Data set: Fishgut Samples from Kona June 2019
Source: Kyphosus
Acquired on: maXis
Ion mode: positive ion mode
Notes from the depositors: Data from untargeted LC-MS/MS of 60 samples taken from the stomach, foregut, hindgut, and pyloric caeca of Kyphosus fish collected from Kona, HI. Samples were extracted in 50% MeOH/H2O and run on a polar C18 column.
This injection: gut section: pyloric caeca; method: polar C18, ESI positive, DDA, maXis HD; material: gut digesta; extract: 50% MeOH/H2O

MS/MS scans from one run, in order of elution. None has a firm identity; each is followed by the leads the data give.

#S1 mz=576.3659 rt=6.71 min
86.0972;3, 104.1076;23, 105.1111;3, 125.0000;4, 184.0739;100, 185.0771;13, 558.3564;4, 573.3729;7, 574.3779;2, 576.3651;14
C29H55NO8P+; most likely C29H54NO8P as [M+H]+. No structure assigned. Class: Glycerophospholipids.
Chance of each structure for C29H54NO8P [M+H]+: 0.06 CCCCCc1cc(C)c(CCCCCCCCCCC(=O)OC(CO)COP(=O)([O-])OCC[N+](C)(C)C)o1 (in silico); 0.05 CCCCCc1cc(C)c(CCCCCCCCCCC(=O)OCC(O)COP(=O)([O-])OCC[N+](C)(C)C)o1 (in silico); 0.89 not listed
Annotated peaks: 104.1076 C5H14NO+; 125.0000 C2H6O4P+; 184.0739 C5H15NO4P+; 576.3651 C29H55NO8P+ (precursor)

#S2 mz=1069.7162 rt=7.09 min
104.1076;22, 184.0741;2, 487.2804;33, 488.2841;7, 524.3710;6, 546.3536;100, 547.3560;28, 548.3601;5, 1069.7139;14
Ion formula C52H108N2NaO14P2+; adduct and structure open. Much of the strong signal is not assigned to this ion.

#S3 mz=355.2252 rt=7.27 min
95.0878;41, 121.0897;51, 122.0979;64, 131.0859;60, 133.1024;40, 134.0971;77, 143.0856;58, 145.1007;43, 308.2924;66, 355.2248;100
Low-mass fragments fit 143.0856 C11H11+, 134.0971 C9H12N+, 133.1024 C10H13+, 131.0859 C10H11+, 122.0979 C8H12N+.

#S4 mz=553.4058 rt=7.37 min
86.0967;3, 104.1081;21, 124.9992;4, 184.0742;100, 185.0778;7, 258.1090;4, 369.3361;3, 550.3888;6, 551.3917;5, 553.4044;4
Likely the lipid PC O-20:0 (C28H58NO7P, [M+H]+). The selected precursor is its M+1 isotope peak.

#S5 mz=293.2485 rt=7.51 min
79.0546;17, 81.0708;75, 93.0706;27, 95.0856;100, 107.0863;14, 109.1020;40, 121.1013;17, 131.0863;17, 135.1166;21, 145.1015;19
Tentatively the lipid FA 18:3 methyl ester (C19H32O2, [M+H]+).
Annotated peaks: 79.0546 C6H7+; 81.0708 C6H9+; 93.0706 C7H9+; 95.0856 C7H11+ (C12H22O2 lost); 107.0863 C8H11+ (C11H22O2 lost); 109.1020 C8H13+ (C11H20O2 lost); 121.1013 C9H13+ (C10H20O2 lost); 131.0863 C10H11+ (C9H22O2 lost); 135.1166 C10H15+ (C9H18O2 lost); 145.1015 C11H13+ (C8H20O2 lost)

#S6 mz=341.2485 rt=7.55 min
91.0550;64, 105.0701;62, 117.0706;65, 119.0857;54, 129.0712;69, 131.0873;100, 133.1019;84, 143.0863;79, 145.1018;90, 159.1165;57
Ion formula C23H33O2+; adduct and structure open.
Annotated peaks: 91.0550 C7H7+; 105.0701 C8H9+; 117.0706 C9H9+; 119.0857 C9H11+; 129.0712 C10H9+; 133.1019 C10H13+; 143.0863 C11H11+ (C12H22O2 lost); 145.1018 C11H13+ (C12H20O2 lost)

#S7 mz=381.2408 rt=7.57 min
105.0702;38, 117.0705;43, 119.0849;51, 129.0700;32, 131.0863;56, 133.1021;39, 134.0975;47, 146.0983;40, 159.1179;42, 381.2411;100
Low-mass fragments fit 159.1179 C12H15+, 134.0975 C9H12N+, 133.1021 C10H13+, 131.0863 C10H11+, 129.0700 C10H9+, 117.0705 C9H9+, 105.0702 C8H9+.

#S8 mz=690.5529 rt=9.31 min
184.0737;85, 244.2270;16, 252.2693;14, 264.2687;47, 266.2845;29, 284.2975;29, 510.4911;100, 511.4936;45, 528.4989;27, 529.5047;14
Precursor loses C6H10O5 to 528.4989, C6H12O6 to 510.4911.

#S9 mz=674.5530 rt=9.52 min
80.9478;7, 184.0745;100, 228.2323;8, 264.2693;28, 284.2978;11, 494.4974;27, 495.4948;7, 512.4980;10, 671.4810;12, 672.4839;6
Formula candidates: C38H77NO6P+, score 0.15.

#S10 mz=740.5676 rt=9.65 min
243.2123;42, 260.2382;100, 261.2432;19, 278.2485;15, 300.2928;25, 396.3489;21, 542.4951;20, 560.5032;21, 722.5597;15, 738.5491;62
Tentatively the lipid HexCer 36:3;O3 (C42H77NO9, [M+H]+).
Annotated peaks: 243.2123 C18H27+; 260.2382 C18H30N+; 278.2485 C18H32NO+; 300.2928 C18H38NO2+; 396.3489 C24H46NO3+; 542.4951 C36H64NO2+ (C6H14O7 lost); 722.5597 C42H76NO8+ (H2O lost)

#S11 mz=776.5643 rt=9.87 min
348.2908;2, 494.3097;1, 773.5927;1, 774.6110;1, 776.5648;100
Likely the lipid HexCer 37:3;O3 (C43H79NO9, [M+Na]+). This ion alone may not settle the call.
Annotated peaks: 494.3097 C25H45NNaO7+; 776.5648 C43H79NNaO9+ (precursor)

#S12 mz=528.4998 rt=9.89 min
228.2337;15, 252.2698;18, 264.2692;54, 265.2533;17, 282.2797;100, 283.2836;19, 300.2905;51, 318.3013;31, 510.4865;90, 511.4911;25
Tentatively the lipid Cer 32:0;O3 (C32H65NO4, [M+H]+).
Annotated peaks: 228.2337 C14H30NO+; 252.2698 C17H34N+; 264.2692 C18H34N+; 265.2533 C18H33O+; 282.2797 C18H36NO+; 300.2905 C18H38NO2+; 318.3013 C18H40NO3+

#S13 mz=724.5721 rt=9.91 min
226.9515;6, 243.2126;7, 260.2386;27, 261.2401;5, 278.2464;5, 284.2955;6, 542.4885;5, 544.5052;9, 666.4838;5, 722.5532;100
Ion formula probably C42H78NO8+.

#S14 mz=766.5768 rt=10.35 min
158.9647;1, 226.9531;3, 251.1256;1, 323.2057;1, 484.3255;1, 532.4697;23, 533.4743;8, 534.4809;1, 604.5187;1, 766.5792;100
Likely the lipid HexCer 36:1;O3 (C42H81NO9, [M+Na]+). This ion alone may not settle the call.
Annotated peaks: 484.3255 C24H47NNaO7+; 532.4697 C32H63NNaO3+; 604.5187 C34H70NO7+ (C8H11NaO2 lost); 766.5792 C42H81NNaO9+ (precursor)

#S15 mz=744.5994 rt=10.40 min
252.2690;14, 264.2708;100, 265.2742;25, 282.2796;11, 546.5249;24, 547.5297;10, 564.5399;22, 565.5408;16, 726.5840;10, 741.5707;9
Tentatively the lipid HexCer 36:1;O3 (C42H81NO9, [M+H]+).
Annotated peaks: 252.2690 C17H34N+; 264.2708 C18H34N+; 282.2796 C18H36NO+; 546.5249 C36H68NO2+ (C6H14O7 lost); 564.5399 C36H70NO3+ (C6H12O6 lost)
